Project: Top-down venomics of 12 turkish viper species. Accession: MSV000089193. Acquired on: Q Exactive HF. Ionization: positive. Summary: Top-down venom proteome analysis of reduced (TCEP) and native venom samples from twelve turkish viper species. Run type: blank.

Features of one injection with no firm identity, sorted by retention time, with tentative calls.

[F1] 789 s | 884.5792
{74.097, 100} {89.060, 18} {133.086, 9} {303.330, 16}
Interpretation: No formula scored well. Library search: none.

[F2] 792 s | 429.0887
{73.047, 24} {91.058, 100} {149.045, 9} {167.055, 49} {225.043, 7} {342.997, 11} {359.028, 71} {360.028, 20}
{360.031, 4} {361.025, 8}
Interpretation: Reads as siloxane background ion. (p = 0.95)

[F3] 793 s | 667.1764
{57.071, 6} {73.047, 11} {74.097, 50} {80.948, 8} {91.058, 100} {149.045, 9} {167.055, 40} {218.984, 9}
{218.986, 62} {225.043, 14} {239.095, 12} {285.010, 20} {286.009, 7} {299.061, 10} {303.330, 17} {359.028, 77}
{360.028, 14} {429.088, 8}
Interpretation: Reads as siloxane background ion. (p = 0.95)

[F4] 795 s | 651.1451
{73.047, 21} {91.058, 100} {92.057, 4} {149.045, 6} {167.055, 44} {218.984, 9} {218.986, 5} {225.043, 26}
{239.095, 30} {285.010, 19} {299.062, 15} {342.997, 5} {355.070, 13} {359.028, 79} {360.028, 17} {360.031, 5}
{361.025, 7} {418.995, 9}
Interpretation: Reads as siloxane background ion. (p = 0.95)

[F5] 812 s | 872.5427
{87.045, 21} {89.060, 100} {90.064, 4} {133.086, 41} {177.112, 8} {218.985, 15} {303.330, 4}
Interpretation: [M+NH4]+ of C38H78O20, probably OCCOCCOCCOCCOCCOCCOCCOCCOCCOCCOCCOCCOCCOCCOCCOCCOCCOCCOCCO. (p = 0.72).
Candidates for C38H78O20 [M+NH4]+, with the chance of each: OCCOCCOCCOCCOCCOCCOCCOCCOCCOCCOCCOCCOCCOCCOCCOCCOCCOCCOCCO (72%) | none of these (28%)
Fragment ions: 87.045 C4H7O2+ | 89.060 C4H9O2+ | 133.086 C6H13O3+ | 177.112 C8H17O4+

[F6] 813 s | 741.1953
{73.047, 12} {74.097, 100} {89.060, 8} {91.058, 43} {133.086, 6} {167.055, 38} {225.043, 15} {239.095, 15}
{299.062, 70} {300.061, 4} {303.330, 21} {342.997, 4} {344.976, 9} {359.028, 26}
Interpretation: Reads as siloxane background ion. (p = 0.95)

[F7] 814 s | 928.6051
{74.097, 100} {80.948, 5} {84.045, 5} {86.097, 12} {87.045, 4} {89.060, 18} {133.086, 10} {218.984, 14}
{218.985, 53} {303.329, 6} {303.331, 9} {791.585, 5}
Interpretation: No formula scored well. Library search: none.

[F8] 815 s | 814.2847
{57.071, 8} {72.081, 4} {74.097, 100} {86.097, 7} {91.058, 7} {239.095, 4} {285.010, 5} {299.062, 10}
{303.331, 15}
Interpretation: No formula scored well. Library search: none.
